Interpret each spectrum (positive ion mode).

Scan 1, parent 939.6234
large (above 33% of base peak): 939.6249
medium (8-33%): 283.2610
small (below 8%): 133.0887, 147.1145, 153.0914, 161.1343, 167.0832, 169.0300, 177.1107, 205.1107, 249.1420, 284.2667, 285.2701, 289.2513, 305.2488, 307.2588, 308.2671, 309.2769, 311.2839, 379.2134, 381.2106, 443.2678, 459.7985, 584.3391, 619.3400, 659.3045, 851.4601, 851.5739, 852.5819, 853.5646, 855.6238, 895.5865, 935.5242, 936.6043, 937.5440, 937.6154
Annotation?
Tentative composition C46H92NaO17+. Estimated probability 0.53. tR 7.5 min.
Assigned peaks: 939.6249 C46H92NaO17+ (precursor); 443.2678 C23H39O8+; 307.2588 C18H36NaO2+; 305.2488 C20H33O2+; 161.1343 C12H17+; 153.0914 C9H13O2+

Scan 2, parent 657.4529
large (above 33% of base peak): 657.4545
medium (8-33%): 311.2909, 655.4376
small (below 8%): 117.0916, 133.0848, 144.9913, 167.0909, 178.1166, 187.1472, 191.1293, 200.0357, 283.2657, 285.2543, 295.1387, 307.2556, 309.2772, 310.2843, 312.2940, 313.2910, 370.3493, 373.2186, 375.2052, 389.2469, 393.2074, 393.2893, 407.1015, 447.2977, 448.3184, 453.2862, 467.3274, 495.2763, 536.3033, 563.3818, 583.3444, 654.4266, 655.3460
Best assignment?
Tentative composition C34H66NaO10+. This spectrum alone may not be enough to confirm it. tR 8.4 min.

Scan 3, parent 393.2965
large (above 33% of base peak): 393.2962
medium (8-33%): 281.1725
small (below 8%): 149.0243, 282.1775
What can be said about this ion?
Tentatively Di(2-ethylhexyl) adipate, CCCCC(CC)COC(=O)CCCCC(=O)OCC(CC)CCCC or a related isomer (C22H42O4, [M+Na]+). Likely class: Fatty Acyls. Estimated probability 0.53. tR 8.4 min.
Assigned peaks: 393.2962 C22H42NaO4+ (precursor); 281.1725 C14H26NaO4+
Candidates for C22H42O4 [M+Na]+, with the chance of each: Di(2-ethylhexyl) adipate, CCCCC(CC)COC(=O)CCCCC(=O)OCC(CC)CCCC: 0.42; Dioctyl adipate, CCCCCCCCOC(=O)CCCCC(=O)OCCCCCCCC: 0.17; bis(6-methylheptyl) hexanedioate, CC(C)CCCCCOC(=O)CCCCC(=O)OCCCCCC(C)C: 0.06; dioctan-2-yl hexanedioate, CCCCCCC(C)OC(=O)CCCCC(=O)OC(C)CCCCCC: 0.04; something else: 0.31

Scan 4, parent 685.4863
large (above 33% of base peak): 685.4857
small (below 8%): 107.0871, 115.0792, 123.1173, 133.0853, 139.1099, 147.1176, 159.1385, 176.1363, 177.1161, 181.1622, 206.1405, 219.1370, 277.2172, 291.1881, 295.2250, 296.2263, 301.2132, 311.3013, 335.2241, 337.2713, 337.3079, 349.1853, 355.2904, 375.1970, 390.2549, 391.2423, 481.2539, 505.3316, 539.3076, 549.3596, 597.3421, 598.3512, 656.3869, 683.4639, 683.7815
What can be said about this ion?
By mass alone: 147.1176 C11H15+, 123.1173 C9H15+, 107.0871 C8H11+. tR 8.5 min.

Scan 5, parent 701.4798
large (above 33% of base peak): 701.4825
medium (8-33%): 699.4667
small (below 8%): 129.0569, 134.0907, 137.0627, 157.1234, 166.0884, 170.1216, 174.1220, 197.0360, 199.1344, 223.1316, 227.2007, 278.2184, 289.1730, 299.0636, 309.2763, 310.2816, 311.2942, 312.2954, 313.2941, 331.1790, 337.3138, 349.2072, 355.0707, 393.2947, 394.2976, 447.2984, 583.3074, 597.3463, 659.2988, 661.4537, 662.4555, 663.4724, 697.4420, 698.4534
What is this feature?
Tentative composition C36H70NaO11+. tR 8.5 min.

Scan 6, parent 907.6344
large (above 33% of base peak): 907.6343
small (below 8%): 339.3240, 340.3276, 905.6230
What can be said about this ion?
Tentative composition C46H92NaO15+. Another ion of the same compound would help confirm this. tR 8.6 min.

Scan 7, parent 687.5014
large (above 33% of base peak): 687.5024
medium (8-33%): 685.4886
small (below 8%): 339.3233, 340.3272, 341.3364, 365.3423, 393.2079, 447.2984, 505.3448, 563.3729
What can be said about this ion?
Likely formula C36H72O10 ([M+Na]+, ion C36H72NaO10+). tR 8.8 min.

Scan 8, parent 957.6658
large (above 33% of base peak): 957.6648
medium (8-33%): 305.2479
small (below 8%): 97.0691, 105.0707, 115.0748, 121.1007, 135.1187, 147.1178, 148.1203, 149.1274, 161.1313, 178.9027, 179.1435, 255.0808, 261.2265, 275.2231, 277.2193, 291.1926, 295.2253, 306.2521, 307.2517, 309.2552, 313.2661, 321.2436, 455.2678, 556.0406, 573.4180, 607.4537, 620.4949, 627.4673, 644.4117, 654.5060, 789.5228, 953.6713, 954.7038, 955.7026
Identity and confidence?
By mass alone: 147.1178 C11H15+, 105.0707 C8H9+. tR 9.4 min.

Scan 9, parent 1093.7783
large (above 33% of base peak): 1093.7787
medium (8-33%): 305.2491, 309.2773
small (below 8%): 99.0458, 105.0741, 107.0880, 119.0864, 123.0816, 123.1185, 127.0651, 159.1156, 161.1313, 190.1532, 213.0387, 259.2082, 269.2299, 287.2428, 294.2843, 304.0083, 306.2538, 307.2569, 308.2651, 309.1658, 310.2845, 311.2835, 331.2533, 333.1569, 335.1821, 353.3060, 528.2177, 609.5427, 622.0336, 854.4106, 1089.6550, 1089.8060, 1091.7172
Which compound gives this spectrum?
By mass alone: 123.1185 C9H15+, 119.0864 C9H11+, 99.0458 C5H7O2+. tR 10.0 min.

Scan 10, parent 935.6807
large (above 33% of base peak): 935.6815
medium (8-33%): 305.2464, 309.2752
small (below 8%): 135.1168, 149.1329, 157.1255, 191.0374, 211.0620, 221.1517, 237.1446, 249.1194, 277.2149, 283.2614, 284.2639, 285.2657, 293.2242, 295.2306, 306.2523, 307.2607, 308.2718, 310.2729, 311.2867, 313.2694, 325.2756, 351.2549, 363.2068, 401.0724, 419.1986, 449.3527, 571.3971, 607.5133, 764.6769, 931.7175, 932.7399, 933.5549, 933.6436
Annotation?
By mass alone: 149.1329 C11H17+. tR 10.1 min.

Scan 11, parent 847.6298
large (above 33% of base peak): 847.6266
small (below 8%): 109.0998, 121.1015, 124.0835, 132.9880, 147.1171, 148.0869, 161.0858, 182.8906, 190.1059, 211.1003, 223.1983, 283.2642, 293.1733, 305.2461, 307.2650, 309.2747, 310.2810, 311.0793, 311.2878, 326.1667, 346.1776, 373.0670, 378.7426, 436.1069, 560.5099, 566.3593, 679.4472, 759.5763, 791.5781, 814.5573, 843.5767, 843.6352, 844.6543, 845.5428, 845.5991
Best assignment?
By mass alone: 147.1171 C11H15+, 121.1015 C9H13+. tR 10.2 min.

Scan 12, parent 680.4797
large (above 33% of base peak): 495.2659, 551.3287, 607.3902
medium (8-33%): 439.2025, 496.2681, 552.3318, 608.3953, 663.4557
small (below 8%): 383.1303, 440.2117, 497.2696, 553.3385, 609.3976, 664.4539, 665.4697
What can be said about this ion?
Likely Tris(2,4-di-tert-butylphenyl)phosphate, CC(C)(C)c1ccc(OP(=O)(Oc2ccc(C(C)(C)C)cc2C(C)(C)C)Oc2ccc(C(C)(C)C)cc2C(C)(C)C)c(C(C)(C)C)c1 (C42H63O4P, [M+NH4]+). Likely class: Organic phosphoric acids and derivatives. Estimated probability 0.80. tR 10.3 min.
Assigned peaks: 664.4539 C41H63NO4P+; 663.4557 C42H64O4P+; 607.3902 C38H56O4P+; 551.3287 C34H48O4P+; 495.2659 C30H40O4P+; 439.2025 C26H32O4P+
Candidates for C42H63O4P [M+NH4]+, with the chance of each: Tris(2,4-di-tert-butylphenyl)phosphate, CC(C)(C)c1ccc(OP(=O)(Oc2ccc(C(C)(C)C)cc2C(C)(C)C)Oc2ccc(C(C)(C)C)cc2C(C)(C)C)c(C(C)(C)C)c1: 0.80; something else: 0.20

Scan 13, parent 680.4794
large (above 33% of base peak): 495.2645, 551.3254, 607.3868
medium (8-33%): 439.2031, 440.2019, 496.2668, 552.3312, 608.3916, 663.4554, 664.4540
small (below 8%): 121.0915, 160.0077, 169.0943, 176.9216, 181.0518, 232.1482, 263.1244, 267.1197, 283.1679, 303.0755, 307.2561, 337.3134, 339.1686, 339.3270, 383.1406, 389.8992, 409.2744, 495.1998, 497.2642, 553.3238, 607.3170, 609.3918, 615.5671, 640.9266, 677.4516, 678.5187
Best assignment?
Tentative composition C42H67NO4P+. Likely class: Organic phosphoric acids and derivatives. Estimated probability 0.86. tR 10.3 min.
Assigned peaks: 664.4540 C41H63NO4P+; 663.4554 C42H64O4P+; 551.3254 C34H48O4P+; 495.2645 C30H40O4P+; 440.2019 C25H31NO4P+; 439.2031 C26H32O4P+; 267.1197 C21H15+

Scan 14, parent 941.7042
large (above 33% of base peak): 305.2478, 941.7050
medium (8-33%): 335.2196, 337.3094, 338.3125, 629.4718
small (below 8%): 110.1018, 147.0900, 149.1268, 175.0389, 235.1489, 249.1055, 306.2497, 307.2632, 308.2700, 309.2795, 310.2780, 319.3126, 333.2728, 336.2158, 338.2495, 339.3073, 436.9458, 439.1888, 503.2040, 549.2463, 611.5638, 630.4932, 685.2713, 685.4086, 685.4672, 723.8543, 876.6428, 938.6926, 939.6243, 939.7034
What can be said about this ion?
Likely formula C55H98O10 ([M+Na]+, ion C55H98NaO10+). Likely class: Glycerolipids. This scan alone may not settle the call. Estimated probability 0.81. tR 10.7 min.
Assigned peaks: 685.4672 C39H66NaO8+; 629.4718 C37H66NaO6+; 611.5638 C38H75O5+; 339.3073 C25H39+; 175.0389 C10H7O3+

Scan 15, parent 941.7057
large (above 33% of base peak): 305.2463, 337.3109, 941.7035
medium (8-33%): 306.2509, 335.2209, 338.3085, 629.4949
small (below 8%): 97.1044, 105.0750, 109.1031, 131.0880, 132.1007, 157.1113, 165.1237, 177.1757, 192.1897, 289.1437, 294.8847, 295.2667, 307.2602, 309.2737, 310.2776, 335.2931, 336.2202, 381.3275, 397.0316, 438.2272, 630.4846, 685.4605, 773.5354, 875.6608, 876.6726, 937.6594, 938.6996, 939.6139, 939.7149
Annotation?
Likely formula C55H98O10 ([M+Na]+, ion C55H98NaO10+). Likely class: Glycerolipids. This scan alone may not settle the call. Estimated probability 0.83. tR 10.7 min.
Assigned peaks: 941.7035 C55H98NaO10+ (precursor); 307.2602 C18H36NaO2+; 295.2667 C19H35O2+

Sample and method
MS platform: maXis
Study design: Bacillus subtilis EA-CB0015 morphotype strains (ML, S, T, and the combined MLDT) were compared with the wild type. Intracellular and extracellular methanol-water extracts were profiled by LC-MS/MS to see how metabolite profiles differ between morphotypes.
Run type: blank
Project: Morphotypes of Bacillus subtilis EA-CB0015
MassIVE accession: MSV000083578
